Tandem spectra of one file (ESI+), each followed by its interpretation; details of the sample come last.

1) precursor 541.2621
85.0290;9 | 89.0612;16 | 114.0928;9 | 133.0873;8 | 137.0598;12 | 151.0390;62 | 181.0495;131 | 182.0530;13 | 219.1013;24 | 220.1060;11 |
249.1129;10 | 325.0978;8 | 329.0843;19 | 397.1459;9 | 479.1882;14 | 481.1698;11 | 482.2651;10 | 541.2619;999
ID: Likely undecaethylene glycol, OCCOCCOCCOCCOCCOCCOCCOCCOCCOCCOCCO (C22H46O12, [M+K]+). Likely class: Organooxygen compounds. This ion alone may not settle the call. Retention time: 2.4 min.
Fragment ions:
541.2619 = C22H46KO12+ (precursor)
479.1882 = C19H36KO11+ (loss of C3H10O)
249.1129 = C14H17O4+
219.1013 = C13H15O3+
181.0495 = C9H9O4+
151.0390 = C8H7O3+
137.0598 = C8H9O2+
85.0290 = C4H5O2+

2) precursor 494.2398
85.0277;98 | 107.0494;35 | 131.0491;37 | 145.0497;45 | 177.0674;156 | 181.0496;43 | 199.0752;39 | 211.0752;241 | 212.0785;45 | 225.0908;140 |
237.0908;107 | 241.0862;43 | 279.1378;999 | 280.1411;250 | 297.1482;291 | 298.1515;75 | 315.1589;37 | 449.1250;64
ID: Ion C25H36NO9+, likely [M+NH4]+ of C25H32O9; structure open. Much of the strong signal is not assigned to this ion. Retention time: 2.4 min.

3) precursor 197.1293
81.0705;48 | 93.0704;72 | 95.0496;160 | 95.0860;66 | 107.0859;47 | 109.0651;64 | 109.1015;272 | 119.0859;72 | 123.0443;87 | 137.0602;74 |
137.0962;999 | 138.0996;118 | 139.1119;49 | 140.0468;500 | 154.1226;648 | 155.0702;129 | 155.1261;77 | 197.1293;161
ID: Ion C10H17N2O2+, likely [M+H]+ of C10H16N2O2; structure open. Retention time: 2.3 min.
Fragment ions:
197.1293 = C10H17N2O2+ (precursor)
154.1226 = C9H16NO+ (loss of HNCO)
139.1119 = C9H15O+ (loss of CH2N2O)
137.0962 = C9H13O+ (loss of CH4N2O)
137.0602 = C8H9O2+ (loss of C2H8N2)
123.0443 = C7H7O2+ (loss of C3H10N2)
119.0859 = C9H11+ (loss of CH6N2O2)
109.1015 = C8H13+ (loss of C2H4N2O2)
109.0651 = C7H9O+ (loss of C3H8N2O)
107.0859 = C8H11+ (loss of C2H6N2O2)
95.0860 = C7H11+
95.0496 = C6H7O+
93.0704 = C7H9+
81.0705 = C6H9+

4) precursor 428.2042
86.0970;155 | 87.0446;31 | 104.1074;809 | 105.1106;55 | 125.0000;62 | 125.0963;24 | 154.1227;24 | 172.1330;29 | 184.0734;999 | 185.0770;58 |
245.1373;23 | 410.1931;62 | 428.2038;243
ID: Probably LPC 9:1;O2, C17H34NO9P, as [M+H]+. Retention time: 2.3 min.
Fragment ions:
428.2038 = C17H35NO9P+ (precursor)
410.1931 = C17H33NO8P+ (loss of H2O)
184.0734 = C5H15NO4P+
125.0000 = C2H6O4P+
104.1074 = C5H14NO+
86.0970 = C5H12N+

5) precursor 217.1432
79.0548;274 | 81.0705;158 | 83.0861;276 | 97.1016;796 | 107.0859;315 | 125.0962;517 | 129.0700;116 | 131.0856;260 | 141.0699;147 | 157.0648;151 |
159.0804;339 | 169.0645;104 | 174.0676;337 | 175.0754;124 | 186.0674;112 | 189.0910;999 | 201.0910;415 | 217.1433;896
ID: Ion C11H21O4+, likely [M+H]+ of C11H20O4; structure open. Retention time: 2.3 min.

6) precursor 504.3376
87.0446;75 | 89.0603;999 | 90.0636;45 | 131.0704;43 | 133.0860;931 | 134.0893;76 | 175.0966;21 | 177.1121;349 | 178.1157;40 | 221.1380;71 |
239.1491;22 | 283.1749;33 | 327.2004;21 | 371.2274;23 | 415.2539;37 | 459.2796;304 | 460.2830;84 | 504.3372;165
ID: [M+NH4]+ of C22H46O11; best candidate, uncertain: CCOCCOCCOCCOCCOCCOCCOCCOCCOCCOCCO. Likely class: Organooxygen compounds. Retention time: 2.3 min.
Ranked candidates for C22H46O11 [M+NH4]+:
CCOCCOCCOCCOCCOCCOCCOCCOCCOCCOCCO 64%
OCCOCCOCCOCCOCCCCOCCOCCOCCOCCOCCO 3%
something else 33%
Fragment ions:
504.3372 = C22H50NO11+ (precursor)
459.2796 = C20H43O11+ (loss of C2H7N)
221.1380 = C10H21O5+
177.1121 = C8H17O4+
133.0860 = C6H13O3+
131.0704 = C6H11O3+
89.0603 = C4H9O2+
87.0446 = C4H7O2+

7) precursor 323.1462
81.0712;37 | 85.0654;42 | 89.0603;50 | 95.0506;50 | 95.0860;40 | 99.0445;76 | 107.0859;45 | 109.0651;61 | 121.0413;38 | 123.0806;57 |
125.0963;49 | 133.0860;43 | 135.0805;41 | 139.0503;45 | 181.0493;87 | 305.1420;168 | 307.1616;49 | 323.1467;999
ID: Ion C15H24NaO6+, likely [M+Na]+ of C15H24O6; structure open. Retention time: 2.5 min.
Fragment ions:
323.1467 = C15H24NaO6+ (precursor)
181.0493 = C9H9O4+
135.0805 = C9H11O+
133.0860 = C6H13O3+
109.0651 = C7H9O+
107.0859 = C8H11+
99.0445 = C5H7O2+
95.0860 = C7H11+
89.0603 = C4H9O2+
85.0654 = C5H9O+

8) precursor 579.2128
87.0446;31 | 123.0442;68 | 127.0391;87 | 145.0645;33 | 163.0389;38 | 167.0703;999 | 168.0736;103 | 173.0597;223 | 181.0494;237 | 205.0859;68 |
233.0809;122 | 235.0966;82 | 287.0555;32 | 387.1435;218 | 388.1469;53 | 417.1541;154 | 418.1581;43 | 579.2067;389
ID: Fragments with one fitting formula: 127.0391 C6H7O3+, 123.0442 C7H7O2+. Formula: undetermined. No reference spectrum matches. Retention time: 2.3 min.

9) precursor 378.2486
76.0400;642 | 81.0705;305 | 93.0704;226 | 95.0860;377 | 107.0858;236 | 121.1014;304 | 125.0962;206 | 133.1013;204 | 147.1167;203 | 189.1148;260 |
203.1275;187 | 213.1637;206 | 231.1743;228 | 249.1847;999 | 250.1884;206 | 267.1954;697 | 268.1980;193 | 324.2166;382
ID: Ion C18H36NO7+, likely [M+H]+ of C18H35NO7; structure open. Likely class: Carboxylic acids and derivatives. Retention time: 2.4 min.
Fragment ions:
324.2166 = C18H30NO4+ (loss of 3 H2O)
267.1954 = C16H27O3+
249.1847 = C16H25O2+
231.1743 = C16H23O+
213.1637 = C16H21+
203.1275 = C10H19O4+
189.1148 = C12H15NO+•
147.1167 = C11H15+
133.1013 = C10H13+
121.1014 = C9H13+
107.0858 = C8H11+
95.0860 = C7H11+
93.0704 = C7H9+
81.0705 = C6H9+
76.0400 = C2H6NO2+

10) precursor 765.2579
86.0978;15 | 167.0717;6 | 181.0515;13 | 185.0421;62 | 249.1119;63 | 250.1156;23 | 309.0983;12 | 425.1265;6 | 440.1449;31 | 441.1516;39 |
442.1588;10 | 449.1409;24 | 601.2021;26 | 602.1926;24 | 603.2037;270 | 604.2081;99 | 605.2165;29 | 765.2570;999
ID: Likely Eleutheroside E, COc1cc(C2OCC3C(c4cc(OC)c(OC5OC(CO)C(O)C(O)C5O)c(OC)c4)OCC23)cc(OC)c1OC1OC(CO)C(O)C(O)C1O or a close isomer (C34H46O18, [M+Na]+). Likely class: Lignan glycosides. Retention time: 2.3 min.
Ranked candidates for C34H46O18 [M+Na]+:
Eleutheroside E, COc1cc(C2OCC3C(c4cc(OC)c(OC5OC(CO)C(O)C(O)C5O)c(OC)c4)OCC23)cc(OC)c1OC1OC(CO)C(O)C(O)C1O 84%
something else 16%
Fragment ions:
765.2570 = C34H46NaO18+ (precursor)
603.2037 = C28H36NaO13+
449.1409 = C20H26NaO10+
441.1516 = C22H26NaO8+
440.1449 = C22H25NaO8+•
309.0983 = C15H17O7+
249.1119 = C14H17O4+
185.0421 = C6H10NaO5+

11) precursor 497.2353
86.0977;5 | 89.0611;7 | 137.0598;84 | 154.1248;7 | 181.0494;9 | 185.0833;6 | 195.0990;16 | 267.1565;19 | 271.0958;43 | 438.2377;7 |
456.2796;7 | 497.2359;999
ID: [M+K]+ of C20H42O11; best candidate, uncertain: decaethylene glycol, OCCOCCOCCOCCOCCOCCOCCOCCOCCOCCO. This ion alone may not settle the call. Retention time: 2.3 min.
Fragment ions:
497.2359 = C20H42KO11+ (precursor)
271.0958 = C11H20KO5+
181.0494 = C9H9O4+
137.0598 = C8H9O2+

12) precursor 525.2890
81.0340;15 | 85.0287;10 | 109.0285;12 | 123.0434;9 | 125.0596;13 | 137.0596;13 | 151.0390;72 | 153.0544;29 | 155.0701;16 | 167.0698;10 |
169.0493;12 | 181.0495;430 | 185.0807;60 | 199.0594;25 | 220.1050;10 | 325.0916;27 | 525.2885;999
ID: Likely undecaethylene glycol, OCCOCCOCCOCCOCCOCCOCCOCCOCCOCCOCCO (C22H46O12, [M+Na]+). This ion alone may not settle the call. Retention time: 2.4 min.
Fragment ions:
525.2885 = C22H46NaO12+ (precursor)
185.0807 = C9H13O4+
181.0495 = C9H9O4+
153.0544 = C8H9O3+
151.0390 = C8H7O3+

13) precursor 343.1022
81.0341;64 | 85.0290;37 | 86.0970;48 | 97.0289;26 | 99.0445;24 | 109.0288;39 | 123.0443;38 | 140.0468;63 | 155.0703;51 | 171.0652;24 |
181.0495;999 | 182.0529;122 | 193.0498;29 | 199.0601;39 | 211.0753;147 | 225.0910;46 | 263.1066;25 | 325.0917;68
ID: Tentatively COc1cc(C(=O)OCC2OC(O)C(O)C(O)C2O)cc(OC)c1O or a related isomer (C15H20O10, [M+H-H2O]+). Retention time: 2.4 min.
Ranked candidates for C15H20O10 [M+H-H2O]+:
COc1cc(C(=O)OCC2OC(O)C(O)C(O)C2O)cc(OC)c1O 38%
Benzoic acid + 1O, 2MeO, O-Hex, COc1cc(C(=O)OC2OC(CO)C(O)C(O)C2O)cc(OC)c1O 6%
something else 56%
Fragment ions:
325.0917 = C15H17O8+ (loss of H2O)
211.0753 = C14H11O2+
181.0495 = C9H9O4+
155.0703 = C8H11O3+
81.0341 = C5H5O+

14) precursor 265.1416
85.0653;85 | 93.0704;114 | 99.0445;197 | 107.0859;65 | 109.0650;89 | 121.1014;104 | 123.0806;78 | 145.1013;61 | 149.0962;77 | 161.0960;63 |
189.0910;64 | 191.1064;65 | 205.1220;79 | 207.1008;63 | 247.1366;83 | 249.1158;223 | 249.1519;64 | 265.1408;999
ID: Ion C13H22NaO4+, likely [M+Na]+ of C13H22O4; structure open. This ion alone may not settle the call. Retention time: 2.4 min.
Fragment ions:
265.1408 = C13H22NaO4+ (precursor)
205.1220 = C13H17O2+ (loss of H5NaO2)
191.1064 = C12H15O2+ (loss of CH7NaO2)
161.0960 = C11H13O+
149.0962 = C10H13O+
145.1013 = C11H13+
121.1014 = C9H13+
109.0650 = C7H9O+
107.0859 = C8H11+
99.0445 = C5H7O2+
93.0704 = C7H9+
85.0653 = C5H9O+

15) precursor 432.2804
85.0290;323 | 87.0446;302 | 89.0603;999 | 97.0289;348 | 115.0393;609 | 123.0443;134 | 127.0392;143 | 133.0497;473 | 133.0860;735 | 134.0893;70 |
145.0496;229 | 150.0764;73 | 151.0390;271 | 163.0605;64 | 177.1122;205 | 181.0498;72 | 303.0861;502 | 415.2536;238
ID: [M+NH4]+ of C18H38O10; best candidate, uncertain: Nonaethylene glycol, OCCOCCOCCOCCOCCOCCOCCOCCOCCO. Likely class: Organooxygen compounds. Retention time: 2.2 min.
Ranked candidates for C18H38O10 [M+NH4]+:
Nonaethylene glycol, OCCOCCOCCOCCOCCOCCOCCOCCOCCO 69%
something else 31%
Fragment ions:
415.2536 = C18H39O10+ (loss of NH3)
181.0498 = C9H9O4+
177.1122 = C8H17O4+
163.0605 = C6H11O5+
151.0390 = C8H7O3+
150.0764 = C5H12NO4+
145.0496 = C6H9O4+
133.0860 = C6H13O3+
133.0497 = C5H9O4+
127.0392 = C6H7O3+
123.0443 = C7H7O2+
115.0393 = C5H7O3+
97.0289 = C5H5O2+
89.0603 = C4H9O2+
87.0446 = C4H7O2+
85.0290 = C4H5O2+

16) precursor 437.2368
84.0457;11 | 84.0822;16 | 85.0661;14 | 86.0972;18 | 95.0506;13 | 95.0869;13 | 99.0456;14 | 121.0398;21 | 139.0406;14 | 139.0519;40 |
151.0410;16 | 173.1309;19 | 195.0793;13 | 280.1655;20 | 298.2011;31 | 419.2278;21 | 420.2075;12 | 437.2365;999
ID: Precursor loses H2O to 419.2278. Fragments with one fitting formula: 86.0972 C5H12N+. Formula: undetermined. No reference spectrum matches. Retention time: 2.2 min.

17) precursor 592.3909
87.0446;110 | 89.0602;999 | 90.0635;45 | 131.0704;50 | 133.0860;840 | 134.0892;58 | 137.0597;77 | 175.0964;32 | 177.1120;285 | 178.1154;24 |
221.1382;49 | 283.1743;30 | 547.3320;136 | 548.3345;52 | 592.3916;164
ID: Ion C26H58NO13+, likely [M+NH4]+ of C26H54O13; structure open. Likely class: Organooxygen compounds. Retention time: 2.4 min.
Ranked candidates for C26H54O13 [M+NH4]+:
CCOCCOCCOCCOCCOCCOCCOCCOCCOCCOCCOCCOCCO 43%
OCCOCCOCCOCCOCCOCCCCOCCOCCOCCOCCOCCOCCO 5%
something else 52%
Fragment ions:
592.3916 = C26H58NO13+ (precursor)
547.3320 = C24H51O13+ (loss of C2H7N)
221.1382 = C10H21O5+
177.1120 = C8H17O4+
137.0597 = C8H9O2+
133.0860 = C6H13O3+
131.0704 = C6H11O3+
89.0602 = C4H9O2+
87.0446 = C4H7O2+

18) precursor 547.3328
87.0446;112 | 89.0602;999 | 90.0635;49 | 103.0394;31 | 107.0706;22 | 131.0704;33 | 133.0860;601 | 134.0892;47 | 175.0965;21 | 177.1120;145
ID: Likely dodecaethylene glycol, OCCOCCOCCOCCOCCOCCOCCOCCOCCOCCOCCOCCO (C24H50O13, [M+H]+). Likely class: Organooxygen compounds. Retention time: 2.4 min.
Ranked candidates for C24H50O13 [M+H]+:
dodecaethylene glycol, OCCOCCOCCOCCOCCOCCOCCOCCOCCOCCOCCOCCO 84%
something else 16%
Fragment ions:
177.1120 = C8H17O4+ (piece *CCOCCOCCOCCO)
133.0860 = C6H13O3+ (piece *CCOCCOCCO)
89.0602 = C4H9O2+ (piece *CCOCCO)
87.0446 = C4H7O2+

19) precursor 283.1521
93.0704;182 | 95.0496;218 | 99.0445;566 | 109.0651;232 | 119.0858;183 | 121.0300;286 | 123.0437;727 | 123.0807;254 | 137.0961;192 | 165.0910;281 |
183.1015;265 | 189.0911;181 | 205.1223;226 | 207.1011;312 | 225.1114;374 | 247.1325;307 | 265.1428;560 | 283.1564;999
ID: Precursor loses H2O to 265.1428, 2 H2O to 247.1325. Fragments with one fitting formula: 137.0961 C9H13O+, 119.0858 C9H11+, 99.0445 C5H7O2+, 93.0704 C7H9+. Formula: undetermined. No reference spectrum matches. Retention time: 2.4 min.

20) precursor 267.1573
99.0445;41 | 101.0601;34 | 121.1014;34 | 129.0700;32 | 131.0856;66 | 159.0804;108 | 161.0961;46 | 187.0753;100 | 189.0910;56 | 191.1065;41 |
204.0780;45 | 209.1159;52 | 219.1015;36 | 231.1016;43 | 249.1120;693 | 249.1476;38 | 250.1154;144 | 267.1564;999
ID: Fragments with one fitting formula: 131.0856 C10H11+, 99.0445 C5H7O2+. Formula: undetermined. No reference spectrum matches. Retention time: 2.4 min.

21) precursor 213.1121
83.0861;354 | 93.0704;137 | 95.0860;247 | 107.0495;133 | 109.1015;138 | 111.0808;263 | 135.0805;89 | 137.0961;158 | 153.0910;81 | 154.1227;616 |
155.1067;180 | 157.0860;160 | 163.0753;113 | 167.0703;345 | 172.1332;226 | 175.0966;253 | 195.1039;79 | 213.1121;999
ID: The ion is C11H17O4+. Retention time: 2.3 min.
Ranked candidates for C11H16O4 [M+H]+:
8-oxo-8-prop-2-ynoxyoctanoic acid, C#CCOC(=O)CCCCCCC(=O)O 20%
something else 80%
Fragment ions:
213.1121 = C11H17O4+ (precursor)
175.0966 = C8H15O4+ (loss of C3H2)
167.0703 = C9H11O3+ (loss of C2H6O)
163.0753 = C10H11O2+ (loss of CH6O2)
157.0860 = C8H13O3+ (loss of C3H4O)
155.1067 = C9H15O2+ (loss of C2H2O2)
153.0910 = C9H13O2+ (loss of C2H4O2)
137.0961 = C9H13O+ (loss of C2H4O3)
135.0805 = C9H11O+ (loss of C2H6O3)
111.0808 = C7H11O+
109.1015 = C8H13+
107.0495 = C7H7O+
95.0860 = C7H11+
93.0704 = C7H9+
83.0861 = C6H11+

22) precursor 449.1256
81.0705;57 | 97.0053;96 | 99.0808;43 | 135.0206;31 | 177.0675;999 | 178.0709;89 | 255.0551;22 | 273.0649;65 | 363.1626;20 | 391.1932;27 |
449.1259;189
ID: [M+H]+ of C15H31O9P3; best candidate, uncertain: CCC1(COP(C)(=O)OCC2(CC)COP(C)(=O)OC2)COP(C)(=O)OC1. Retention time: 2.4 min.
Ranked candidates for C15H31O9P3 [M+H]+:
CCC1(COP(C)(=O)OCC2(CC)COP(C)(=O)OC2)COP(C)(=O)OC1 67%
something else 33%
Fragment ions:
449.1259 = C15H32O9P3+ (precursor)
273.0649 = C8H19O6P2+
177.0675 = C7H14O3P+
99.0808 = C6H11O+
97.0053 = CH6O3P+
81.0705 = C6H9+

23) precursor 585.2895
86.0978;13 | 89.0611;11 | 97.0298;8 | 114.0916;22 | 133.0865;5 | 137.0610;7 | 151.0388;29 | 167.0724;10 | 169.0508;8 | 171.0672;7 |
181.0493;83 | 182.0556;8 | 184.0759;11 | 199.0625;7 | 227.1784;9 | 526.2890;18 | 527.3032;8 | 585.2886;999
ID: Fragments with one fitting formula: 133.0865 C6H13O3+, 114.0916 C6H12NO+. Formula: undetermined. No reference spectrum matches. Retention time: 2.5 min.

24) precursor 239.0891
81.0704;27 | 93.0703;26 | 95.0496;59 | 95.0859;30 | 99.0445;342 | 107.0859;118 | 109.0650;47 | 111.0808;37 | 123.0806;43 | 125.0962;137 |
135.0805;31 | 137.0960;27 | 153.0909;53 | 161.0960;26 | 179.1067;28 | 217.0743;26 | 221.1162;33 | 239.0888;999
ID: Ion C10H16NaO5+, likely [M+Na]+ of C10H16O5; structure open. Retention time: 2.4 min.
Fragment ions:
239.0888 = C10H16NaO5+ (precursor)
153.0909 = C9H13O2+ (loss of CH3NaO3)
137.0960 = C9H13O+
135.0805 = C9H11O+
111.0808 = C7H11O+
109.0650 = C7H9O+
107.0859 = C8H11+
99.0445 = C5H7O2+
95.0859 = C7H11+
95.0496 = C6H7O+
93.0703 = C7H9+
81.0704 = C6H9+

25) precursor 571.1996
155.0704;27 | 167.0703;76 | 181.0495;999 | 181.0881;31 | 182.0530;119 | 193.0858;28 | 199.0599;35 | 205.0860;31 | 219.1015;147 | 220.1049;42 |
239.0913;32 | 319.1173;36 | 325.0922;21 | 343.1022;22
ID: Ion C26H35O14+, likely [M+H]+ of C26H34O14; structure open. Retention time: 2.3 min.
Fragment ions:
219.1015 = C13H15O3+
181.0495 = C9H9O4+
167.0703 = C9H11O3+

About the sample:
Listed for the study as a whole: Homo sapiens, environmental samples
MS platform: Orbitrap (Q-Exactive)
Preparation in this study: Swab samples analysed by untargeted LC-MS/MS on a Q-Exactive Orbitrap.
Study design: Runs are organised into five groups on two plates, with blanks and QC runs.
This injection: material: swab
Accession: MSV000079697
